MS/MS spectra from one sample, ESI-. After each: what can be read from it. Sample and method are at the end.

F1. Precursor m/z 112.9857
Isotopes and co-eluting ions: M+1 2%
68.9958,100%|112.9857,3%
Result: Likely Trifluoroacetic acid, O=C(O)C(F)(F)F (C2HF3O2, [M-H]-). A better scan would help confirm this. RT 258 s. Collision energy 57.
Structure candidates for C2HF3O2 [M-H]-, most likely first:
  Trifluoroacetic acid, O=C(O)C(F)(F)F 0.76
  something else 0.24
Peak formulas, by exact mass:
  68.9958 CF3- loss of CO2
  112.9857 C2F3O2- (precursor)

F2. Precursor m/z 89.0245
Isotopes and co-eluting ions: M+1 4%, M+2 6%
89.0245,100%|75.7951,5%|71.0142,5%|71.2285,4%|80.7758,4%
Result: Ion formula C3H5O3-; adduct and structure open. A better scan would help confirm this. RT 259 s. Collision energy 57.

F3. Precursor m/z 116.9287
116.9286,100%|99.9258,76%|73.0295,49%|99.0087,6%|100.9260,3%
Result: No annotation. The spectrum may be mixed. RT 260 s. Collision energy 57.

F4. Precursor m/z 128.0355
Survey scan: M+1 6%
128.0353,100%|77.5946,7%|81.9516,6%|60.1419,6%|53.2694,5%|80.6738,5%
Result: Ion formula probably C5H6NO3-. A better scan would help confirm this. RT 260 s. Collision energy 57.

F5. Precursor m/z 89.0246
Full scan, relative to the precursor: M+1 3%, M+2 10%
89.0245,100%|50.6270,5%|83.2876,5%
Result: Ion formula C3H5O3-; adduct and structure open. A better scan would help confirm this. RT 263 s. Collision energy 57.

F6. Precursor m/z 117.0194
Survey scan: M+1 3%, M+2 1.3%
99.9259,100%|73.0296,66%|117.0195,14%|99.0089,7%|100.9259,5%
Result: Likely Succinic acid, O=C(O)CCC(=O)O (C4H6O4, [M-H]-). RT 264 s. Collision energy 57.

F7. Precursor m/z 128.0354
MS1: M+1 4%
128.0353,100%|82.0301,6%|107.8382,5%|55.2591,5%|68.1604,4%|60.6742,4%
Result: Ion formula C5H6NO3-; adduct and structure open. A better scan would help confirm this. RT 266 s. Collision energy 57.

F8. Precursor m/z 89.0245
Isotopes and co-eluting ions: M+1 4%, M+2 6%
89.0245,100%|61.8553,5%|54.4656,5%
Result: Ion formula C3H5O3-; adduct and structure open. A better scan would help confirm this. RT 269 s. Collision energy 57.

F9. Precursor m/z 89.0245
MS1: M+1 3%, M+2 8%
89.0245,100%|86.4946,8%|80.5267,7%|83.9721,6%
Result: Ion formula C3H5O3-; adduct and structure open. A better scan would help confirm this. RT 274 s. Collision energy 57.

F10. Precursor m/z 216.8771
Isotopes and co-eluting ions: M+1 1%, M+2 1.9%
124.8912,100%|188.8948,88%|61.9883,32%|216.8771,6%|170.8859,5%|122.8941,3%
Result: Likely inorganic or metal-containing ion. RT 275 s. Collision energy 57.

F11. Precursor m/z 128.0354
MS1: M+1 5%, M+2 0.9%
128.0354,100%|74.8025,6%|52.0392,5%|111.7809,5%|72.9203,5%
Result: Ion formula C5H6NO3-; adduct and structure open. A better scan would help confirm this. RT 276 s. Collision energy 57.

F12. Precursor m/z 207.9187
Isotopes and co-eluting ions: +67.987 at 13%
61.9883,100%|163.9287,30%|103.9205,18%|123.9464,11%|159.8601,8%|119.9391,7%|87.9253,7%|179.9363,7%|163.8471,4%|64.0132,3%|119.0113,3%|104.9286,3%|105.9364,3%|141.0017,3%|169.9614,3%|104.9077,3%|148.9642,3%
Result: Likely inorganic or metal-containing ion. RT 276 s. Collision energy 57.

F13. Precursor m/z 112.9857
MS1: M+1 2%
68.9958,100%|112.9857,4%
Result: Likely Trifluoroacetic acid, O=C(O)C(F)(F)F (C2HF3O2, [M-H]-). A better scan would help confirm this. RT 277 s. Collision energy 57.
Structure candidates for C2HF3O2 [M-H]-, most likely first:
  Trifluoroacetic acid, O=C(O)C(F)(F)F 0.76
  something else 0.24
Peak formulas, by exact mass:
  68.9958 CF3- loss of CO2
  112.9857 C2F3O2- (precursor)

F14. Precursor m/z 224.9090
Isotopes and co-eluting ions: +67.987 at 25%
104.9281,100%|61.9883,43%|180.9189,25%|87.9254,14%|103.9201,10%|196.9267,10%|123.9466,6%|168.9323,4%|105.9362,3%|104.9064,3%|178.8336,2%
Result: Likely inorganic or metal-containing ion. RT 278 s. Collision energy 57.

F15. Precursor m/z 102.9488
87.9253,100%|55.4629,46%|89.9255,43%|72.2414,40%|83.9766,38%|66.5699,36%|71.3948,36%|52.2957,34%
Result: Likely inorganic or metal-containing ion. A better scan would help confirm this. RT 279 s. Collision energy 57.

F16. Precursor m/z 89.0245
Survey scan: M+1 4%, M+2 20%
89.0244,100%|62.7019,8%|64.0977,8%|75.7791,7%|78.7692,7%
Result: Ion formula probably C3H5O3-. A better scan would help confirm this. RT 279 s. Collision energy 57.

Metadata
Organism listed for the study: Eggerthella lenta
MS platform: Thermo Q Exactive HF hybrid Orbitrap
Sample: chromatography: HILIC; ACQUITY UPLC BEH Amide (150 x 2.1mm,1.7um); arg group: R; time point: TP4; strain: c; sample: R_c_TP4i_1; time: 56
Data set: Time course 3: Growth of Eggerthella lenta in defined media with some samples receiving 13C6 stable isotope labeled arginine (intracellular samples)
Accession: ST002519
